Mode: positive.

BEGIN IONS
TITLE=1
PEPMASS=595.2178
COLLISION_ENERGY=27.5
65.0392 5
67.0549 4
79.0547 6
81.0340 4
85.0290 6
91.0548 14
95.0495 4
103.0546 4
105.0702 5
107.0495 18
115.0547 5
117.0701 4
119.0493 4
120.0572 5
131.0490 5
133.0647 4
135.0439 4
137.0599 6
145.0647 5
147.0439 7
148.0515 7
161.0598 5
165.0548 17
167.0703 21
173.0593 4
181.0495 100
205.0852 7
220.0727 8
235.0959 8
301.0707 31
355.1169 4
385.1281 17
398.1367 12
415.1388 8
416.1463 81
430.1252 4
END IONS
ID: By mass alone: 137.0599 C8H9O2+, 107.0495 C7H7O+, 79.0547 C6H7+.

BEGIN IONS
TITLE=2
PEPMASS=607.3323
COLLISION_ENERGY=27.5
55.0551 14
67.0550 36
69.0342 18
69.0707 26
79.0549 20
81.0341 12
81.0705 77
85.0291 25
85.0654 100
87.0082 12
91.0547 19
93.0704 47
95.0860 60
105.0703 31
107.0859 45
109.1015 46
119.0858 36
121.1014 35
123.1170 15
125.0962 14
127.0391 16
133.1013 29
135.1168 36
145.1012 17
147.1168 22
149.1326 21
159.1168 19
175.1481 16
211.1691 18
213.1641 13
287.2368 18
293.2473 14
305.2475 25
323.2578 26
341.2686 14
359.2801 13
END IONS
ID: Ion formula probably C29H51O13+.
Peak formulas, by exact mass: 55.0551: C4H7+; 67.0550: C5H7+; 69.0342: C4H5O+; 69.0707: C5H9+; 79.0549: C6H7+; 81.0341: C5H5O+; 81.0705: C6H9+; 85.0291: C4H5O2+; 85.0654: C5H9O+; 87.0082: C3H3O3+; 91.0547: C7H7+; 93.0704: C7H9+; 95.0860: C7H11+; 105.0703: C8H9+; 107.0859: C8H11+; 109.1015: C8H13+; 119.0858: C9H11+; 121.1014: C9H13+; 123.1170: C9H15+; 125.0962: C8H13O+; 127.0391: C6H7O3+; 133.1013: C10H13+; 135.1168: C10H15+; 145.1012: C11H13+; 147.1168: C11H15+; 149.1326: C11H17+; 159.1168: C12H15+; 175.1481: C13H19+; 211.1691: C13H23O2+; 213.1641: C16H21+; 287.2368: C20H31O+; 293.2473: C19H33O2+; 305.2475: C20H33O2+; 323.2578: C20H35O3+; 341.2686: C20H37O4+; 359.2801: C20H39O5+

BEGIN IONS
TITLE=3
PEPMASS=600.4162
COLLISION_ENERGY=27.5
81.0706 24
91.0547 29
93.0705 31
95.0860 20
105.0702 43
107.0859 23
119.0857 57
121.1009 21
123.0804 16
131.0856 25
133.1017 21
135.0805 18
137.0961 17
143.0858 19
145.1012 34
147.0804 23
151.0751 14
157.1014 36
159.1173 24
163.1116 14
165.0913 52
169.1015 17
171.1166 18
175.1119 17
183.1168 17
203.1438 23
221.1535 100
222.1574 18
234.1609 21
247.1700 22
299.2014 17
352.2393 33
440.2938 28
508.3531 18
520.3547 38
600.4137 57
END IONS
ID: By mass alone: 171.1166 C13H15+, 169.1015 C13H13+, 165.0913 C10H13O2+, 163.1116 C11H15O+, 159.1173 C12H15+, 157.1014 C12H13+, 145.1012 C11H13+, 143.0858 C11H11+, 137.0961 C9H13O+, 135.0805 C9H11O+, 133.1017 C10H13+, 131.0856 C10H11+, 123.0804 C8H11O+, 121.1009 C9H13+, 119.0857 C9H11+, 107.0859 C8H11+, 105.0702 C8H9+, 95.0860 C7H11+, 91.0547 C7H7+. Often a marker: 91.0547 (benzyl or tropylium); isomers are possible.

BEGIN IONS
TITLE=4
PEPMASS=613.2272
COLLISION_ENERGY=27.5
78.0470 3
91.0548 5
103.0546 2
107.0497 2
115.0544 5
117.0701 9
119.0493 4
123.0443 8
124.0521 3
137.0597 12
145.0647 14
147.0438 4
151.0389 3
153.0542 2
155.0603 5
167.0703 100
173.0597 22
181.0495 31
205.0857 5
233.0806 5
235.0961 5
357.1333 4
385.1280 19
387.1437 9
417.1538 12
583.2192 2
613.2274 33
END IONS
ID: Ion formula probably C32H37O12+. Class: Furanoid lignans.
Peak formulas, by exact mass: 91.0548: C7H7+; 115.0544: C9H7+; 117.0701: C9H9+; 123.0443: C7H7O2+; 137.0597: C8H9O2+; 145.0647: C10H9O+; 147.0438: C9H7O2+; 167.0703: C9H11O3+; 173.0597: C11H9O2+; 181.0495: C9H9O4+; 205.0857: C12H13O3+; 233.0806: C13H13O4+; 235.0961: C13H15O4+; 385.1280: C21H21O7+; 387.1437: C21H23O7+; 417.1538: C22H25O8+; 613.2274: C32H37O12+ (precursor)

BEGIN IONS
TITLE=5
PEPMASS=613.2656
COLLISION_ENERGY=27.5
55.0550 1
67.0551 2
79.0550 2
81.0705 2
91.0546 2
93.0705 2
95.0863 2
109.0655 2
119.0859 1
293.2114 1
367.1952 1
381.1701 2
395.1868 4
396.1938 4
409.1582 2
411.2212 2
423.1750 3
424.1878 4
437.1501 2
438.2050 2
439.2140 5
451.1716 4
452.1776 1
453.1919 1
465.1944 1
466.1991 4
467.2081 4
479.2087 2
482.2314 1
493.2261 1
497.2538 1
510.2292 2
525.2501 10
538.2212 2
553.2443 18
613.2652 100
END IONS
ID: Losses from the precursor: C2H4O2 to 553.2443, C6H10O4 to 467.2081. By mass alone: 119.0859 C9H11+, 93.0705 C7H9+, 91.0546 C7H7+.

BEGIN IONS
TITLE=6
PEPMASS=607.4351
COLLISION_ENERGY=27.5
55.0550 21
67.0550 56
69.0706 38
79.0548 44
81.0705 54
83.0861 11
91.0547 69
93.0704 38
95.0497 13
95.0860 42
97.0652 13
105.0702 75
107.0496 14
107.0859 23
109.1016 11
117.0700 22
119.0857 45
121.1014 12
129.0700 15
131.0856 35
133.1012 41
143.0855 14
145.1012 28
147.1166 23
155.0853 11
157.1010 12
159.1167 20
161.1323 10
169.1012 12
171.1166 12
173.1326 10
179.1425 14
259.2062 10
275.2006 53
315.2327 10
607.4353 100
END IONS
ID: By mass alone: 173.1326 C13H17+, 171.1166 C13H15+, 169.1012 C13H13+, 161.1323 C12H17+, 159.1167 C12H15+, 157.1010 C12H13+, 155.0853 C12H11+, 147.1166 C11H15+, 145.1012 C11H13+, 143.0855 C11H11+, 133.1012 C10H13+, 131.0856 C10H11+, 129.0700 C10H9+, 121.1014 C9H13+, 119.0857 C9H11+, 117.0700 C9H9+, 109.1016 C8H13+, 107.0859 C8H11+, 107.0496 C7H7O+, 105.0702 C8H9+, 97.0652 C6H9O+, 95.0860 C7H11+, 95.0497 C6H7O+, 93.0704 C7H9+, 91.0547 C7H7+, 83.0861 C6H11+. Often a marker: 91.0547 (benzyl or tropylium); isomers are possible.

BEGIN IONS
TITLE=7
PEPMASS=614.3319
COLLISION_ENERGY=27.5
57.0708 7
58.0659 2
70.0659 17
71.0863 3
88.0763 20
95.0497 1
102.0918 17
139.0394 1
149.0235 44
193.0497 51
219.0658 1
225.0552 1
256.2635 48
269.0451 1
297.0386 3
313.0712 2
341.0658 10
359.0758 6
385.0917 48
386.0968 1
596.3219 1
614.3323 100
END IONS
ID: Candidate ion formulas, none certain: C34H48NO9+ (72% of fragment height). If C34H48NO9+: fragments: 385.0917 C20H17O8+, 359.0758 C18H15O8+, 341.0658 C18H13O7+, 313.0712 C17H13O6+, 256.2635 C16H34NO+, 193.0497 C10H9O4+, 149.0235 C8H5O3+, 102.0918 C5H12NO+, 88.0763 C4H10NO+, 71.0863 C5H11+, 70.0659 C4H8N+, 57.0708 C4H9+.

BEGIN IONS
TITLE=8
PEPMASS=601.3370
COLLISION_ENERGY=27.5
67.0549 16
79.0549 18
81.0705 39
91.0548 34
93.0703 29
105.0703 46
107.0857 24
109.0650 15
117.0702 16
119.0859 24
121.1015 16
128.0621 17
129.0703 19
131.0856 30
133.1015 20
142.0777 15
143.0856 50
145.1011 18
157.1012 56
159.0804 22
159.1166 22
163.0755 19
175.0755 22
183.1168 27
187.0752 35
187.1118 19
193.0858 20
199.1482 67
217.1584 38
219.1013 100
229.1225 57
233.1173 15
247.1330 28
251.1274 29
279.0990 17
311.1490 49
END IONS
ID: Ion formula probably C34H49O9+.
Peak formulas, by exact mass: 67.0549: C5H7+; 79.0549: C6H7+; 81.0705: C6H9+; 91.0548: C7H7+; 93.0703: C7H9+; 105.0703: C8H9+; 107.0857: C8H11+; 109.0650: C7H9O+; 117.0702: C9H9+; 119.0859: C9H11+; 121.1015: C9H13+; 128.0621: C10H8+•; 129.0703: C10H9+; 131.0856: C10H11+; 133.1015: C10H13+; 142.0777: C11H10+•; 143.0856: C11H11+; 145.1011: C11H13+; 157.1012: C12H13+; 159.0804: C11H11O+; 159.1166: C12H15+; 163.0755: C10H11O2+; 175.0755: C11H11O2+; 183.1168: C14H15+; 187.0752: C12H11O2+; 187.1118: C13H15O+; 193.0858: C11H13O3+; 199.1482: C15H19+; 217.1584: C15H21O+; 219.1013: C13H15O3+; 229.1225: C15H17O2+; 233.1173: C14H17O3+; 247.1330: C15H19O3+; 251.1274: C14H19O4+; 311.1490: C16H23O6+

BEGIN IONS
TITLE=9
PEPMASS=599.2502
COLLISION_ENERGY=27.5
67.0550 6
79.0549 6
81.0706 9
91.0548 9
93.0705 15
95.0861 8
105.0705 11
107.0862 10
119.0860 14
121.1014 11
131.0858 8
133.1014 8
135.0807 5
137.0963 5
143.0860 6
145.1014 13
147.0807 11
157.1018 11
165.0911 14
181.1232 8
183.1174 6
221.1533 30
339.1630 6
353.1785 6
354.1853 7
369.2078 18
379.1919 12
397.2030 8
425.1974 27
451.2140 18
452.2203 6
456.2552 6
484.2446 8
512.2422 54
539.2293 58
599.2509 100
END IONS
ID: Losses from the precursor: C2H4O2 to 539.2293. By mass alone: 165.0911 C10H13O2+, 157.1018 C12H13+, 145.1014 C11H13+, 143.0860 C11H11+, 137.0963 C9H13O+, 135.0807 C9H11O+, 133.1014 C10H13+, 131.0858 C10H11+, 121.1014 C9H13+, 119.0860 C9H11+, 105.0705 C8H9+, 91.0548 C7H7+. Often a marker: 91.0548 (benzyl or tropylium); isomers are possible. Candidate ion formulas, none certain: C33H35N4O7+ (88% of fragment height).

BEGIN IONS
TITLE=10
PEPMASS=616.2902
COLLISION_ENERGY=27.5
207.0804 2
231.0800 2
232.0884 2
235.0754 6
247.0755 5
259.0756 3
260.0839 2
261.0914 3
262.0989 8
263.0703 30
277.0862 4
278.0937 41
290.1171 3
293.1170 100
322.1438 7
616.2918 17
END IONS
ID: Candidate ion formulas, none certain: C36H42NO8+ (97% of fragment height). If right, neutral C36H41NO8, [M+H]+. If C36H42NO8+: peaks explained: 322.1438 C20H20NO3+, 293.1170 C19H17O3+, 277.0862 C18H13O3+, 263.0703 C17H11O3+, 247.0755 C17H11O2+, 235.0754 C16H11O2+.

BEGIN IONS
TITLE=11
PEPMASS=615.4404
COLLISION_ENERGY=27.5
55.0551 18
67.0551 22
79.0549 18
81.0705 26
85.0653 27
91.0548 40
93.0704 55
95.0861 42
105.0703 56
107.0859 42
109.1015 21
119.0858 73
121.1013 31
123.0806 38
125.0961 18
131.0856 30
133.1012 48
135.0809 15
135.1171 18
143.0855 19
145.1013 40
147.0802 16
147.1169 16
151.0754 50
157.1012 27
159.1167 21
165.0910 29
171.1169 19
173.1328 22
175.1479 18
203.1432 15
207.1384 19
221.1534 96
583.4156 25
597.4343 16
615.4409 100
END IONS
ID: Ion formula probably C41H59O4+.
Peak formulas, by exact mass: 55.0551: C4H7+; 67.0551: C5H7+; 79.0549: C6H7+; 81.0705: C6H9+; 85.0653: C5H9O+; 91.0548: C7H7+; 93.0704: C7H9+; 95.0861: C7H11+; 105.0703: C8H9+; 107.0859: C8H11+; 109.1015: C8H13+; 119.0858: C9H11+; 121.1013: C9H13+; 123.0806: C8H11O+; 125.0961: C8H13O+; 131.0856: C10H11+; 133.1012: C10H13+; 135.0809: C9H11O+; 135.1171: C10H15+; 143.0855: C11H11+; 145.1013: C11H13+; 147.0802: C10H11O+; 147.1169: C11H15+; 151.0754: C9H11O2+; 157.1012: C12H13+; 159.1167: C12H15+; 165.0910: C10H13O2+; 171.1169: C13H15+; 173.1328: C13H17+; 175.1479: C13H19+; 203.1432: C14H19O+; 207.1384: C13H19O2+; 221.1534: C14H21O2+; 583.4156: C40H55O3+; 615.4409: C41H59O4+ (precursor)

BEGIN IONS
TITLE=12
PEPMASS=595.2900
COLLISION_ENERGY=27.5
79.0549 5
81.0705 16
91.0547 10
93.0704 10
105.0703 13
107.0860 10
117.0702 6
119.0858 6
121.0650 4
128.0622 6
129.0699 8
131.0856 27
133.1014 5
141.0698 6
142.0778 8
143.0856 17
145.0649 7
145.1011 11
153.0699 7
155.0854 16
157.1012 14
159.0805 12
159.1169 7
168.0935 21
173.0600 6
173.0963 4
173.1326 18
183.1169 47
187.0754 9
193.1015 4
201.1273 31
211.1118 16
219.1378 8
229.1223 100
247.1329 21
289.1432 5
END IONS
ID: Ion formula probably C34H43O9+.
Peak formulas, by exact mass: 79.0549: C6H7+; 81.0705: C6H9+; 91.0547: C7H7+; 93.0704: C7H9+; 105.0703: C8H9+; 107.0860: C8H11+; 117.0702: C9H9+; 119.0858: C9H11+; 129.0699: C10H9+; 131.0856: C10H11+; 133.1014: C10H13+; 141.0698: C11H9+; 143.0856: C11H11+; 145.0649: C10H9O+; 145.1011: C11H13+; 153.0699: C12H9+; 155.0854: C12H11+; 157.1012: C12H13+; 159.0805: C11H11O+; 159.1169: C12H15+; 168.0935: C13H12+•; 173.0600: C11H9O2+; 173.1326: C13H17+; 183.1169: C14H15+; 187.0754: C12H11O2+; 201.1273: C14H17O+; 211.1118: C15H15O+; 219.1378: C14H19O2+; 229.1223: C15H17O2+; 247.1329: C15H19O3+; 289.1432: C17H21O4+

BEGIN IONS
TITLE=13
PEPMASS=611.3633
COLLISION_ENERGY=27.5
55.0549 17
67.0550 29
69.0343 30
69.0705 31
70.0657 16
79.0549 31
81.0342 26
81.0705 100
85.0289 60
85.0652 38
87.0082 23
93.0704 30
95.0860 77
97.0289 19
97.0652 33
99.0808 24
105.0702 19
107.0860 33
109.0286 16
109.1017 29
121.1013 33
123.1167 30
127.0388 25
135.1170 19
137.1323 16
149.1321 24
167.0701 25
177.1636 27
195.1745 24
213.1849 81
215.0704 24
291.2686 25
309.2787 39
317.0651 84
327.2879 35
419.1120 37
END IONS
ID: By mass alone: 137.1323 C10H17+, 135.1170 C10H15+, 127.0388 C6H7O3+, 123.1167 C9H15+, 121.1013 C9H13+, 109.1017 C8H13+, 109.0286 C6H5O2+, 107.0860 C8H11+, 105.0702 C8H9+, 99.0808 C6H11O+, 97.0652 C6H9O+, 97.0289 C5H5O2+, 95.0860 C7H11+, 93.0704 C7H9+, 87.0082 C3H3O3+, 85.0652 C5H9O+, 85.0289 C4H5O2+.

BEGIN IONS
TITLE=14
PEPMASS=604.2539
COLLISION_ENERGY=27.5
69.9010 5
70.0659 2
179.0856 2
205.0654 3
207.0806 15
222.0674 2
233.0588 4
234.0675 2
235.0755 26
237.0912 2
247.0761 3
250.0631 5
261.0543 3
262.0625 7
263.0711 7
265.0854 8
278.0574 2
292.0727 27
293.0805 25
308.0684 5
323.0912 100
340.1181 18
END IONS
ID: Candidate ion formulas, none certain: C34H38NO9+ (91% of fragment height). If right, neutral C34H37NO9, [M+H]+. If C34H38NO9+: peaks explained: 340.1181 C19H18NO5+, 323.0912 C19H15O5+, 293.0805 C18H13O4+, 265.0854 C17H13O3+, 263.0711 C17H11O3+, 235.0755 C16H11O2+, 207.0806 C15H11O+.

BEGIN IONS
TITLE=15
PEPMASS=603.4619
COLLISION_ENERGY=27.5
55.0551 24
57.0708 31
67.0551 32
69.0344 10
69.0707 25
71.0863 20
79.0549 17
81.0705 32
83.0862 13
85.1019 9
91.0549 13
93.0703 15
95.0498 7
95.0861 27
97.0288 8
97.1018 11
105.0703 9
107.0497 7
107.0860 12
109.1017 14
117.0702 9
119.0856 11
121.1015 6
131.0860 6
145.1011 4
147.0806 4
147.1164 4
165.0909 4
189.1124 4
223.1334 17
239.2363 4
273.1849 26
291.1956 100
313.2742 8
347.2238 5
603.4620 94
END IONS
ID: C37H63O6+; most likely C37H66O8 as [M+H-2H2O]+. No structure assigned.
Peak formulas, by exact mass: 55.0551: C4H7+; 57.0708: C4H9+; 67.0551: C5H7+; 69.0344: C4H5O+; 69.0707: C5H9+; 71.0863: C5H11+; 79.0549: C6H7+; 81.0705: C6H9+; 83.0862: C6H11+; 85.1019: C6H13+; 91.0549: C7H7+; 93.0703: C7H9+; 95.0498: C6H7O+; 95.0861: C7H11+; 97.0288: C5H5O2+; 97.1018: C7H13+; 105.0703: C8H9+; 107.0497: C7H7O+; 107.0860: C8H11+; 109.1017: C8H13+; 117.0702: C9H9+; 119.0856: C9H11+; 121.1015: C9H13+; 131.0860: C10H11+; 145.1011: C11H13+; 147.0806: C10H11O+; 223.1334: C13H19O3+; 239.2363: C16H31O+; 273.1849: C18H25O2+; 291.1956: C18H27O3+; 313.2742: C19H37O3+; 603.4620: C37H63O6+ (precursor)

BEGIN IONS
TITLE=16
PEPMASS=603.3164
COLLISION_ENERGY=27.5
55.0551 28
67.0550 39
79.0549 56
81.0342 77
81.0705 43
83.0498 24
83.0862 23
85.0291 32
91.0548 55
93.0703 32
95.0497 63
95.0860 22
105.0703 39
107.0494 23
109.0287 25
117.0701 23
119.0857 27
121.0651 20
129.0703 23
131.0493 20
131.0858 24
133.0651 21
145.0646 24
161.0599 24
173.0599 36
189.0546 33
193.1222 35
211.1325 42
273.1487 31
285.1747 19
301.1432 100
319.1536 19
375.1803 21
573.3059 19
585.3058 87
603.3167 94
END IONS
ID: Ion formula probably C33H47O10+.
Peak formulas, by exact mass: 55.0551: C4H7+; 67.0550: C5H7+; 79.0549: C6H7+; 81.0342: C5H5O+; 81.0705: C6H9+; 83.0498: C5H7O+; 83.0862: C6H11+; 85.0291: C4H5O2+; 91.0548: C7H7+; 93.0703: C7H9+; 95.0497: C6H7O+; 95.0860: C7H11+; 105.0703: C8H9+; 107.0494: C7H7O+; 109.0287: C6H5O2+; 117.0701: C9H9+; 119.0857: C9H11+; 121.0651: C8H9O+; 129.0703: C10H9+; 131.0493: C9H7O+; 131.0858: C10H11+; 133.0651: C9H9O+; 145.0646: C10H9O+; 161.0599: C10H9O2+; 173.0599: C11H9O2+; 189.0546: C11H9O3+; 193.1222: C12H17O2+; 211.1325: C12H19O3+; 273.1487: C17H21O3+; 301.1432: C18H21O4+; 319.1536: C18H23O5+; 375.1803: C21H27O6+; 573.3059: C32H45O9+; 585.3058: C33H45O9+; 603.3167: C33H47O10+ (precursor)

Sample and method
Source given for the study: Liriodendron chinense
Mass spectrometer: Q Exactive
Dataset: Reference metabolome of Liriodendron chinense, several tissues, redundant spectra removed
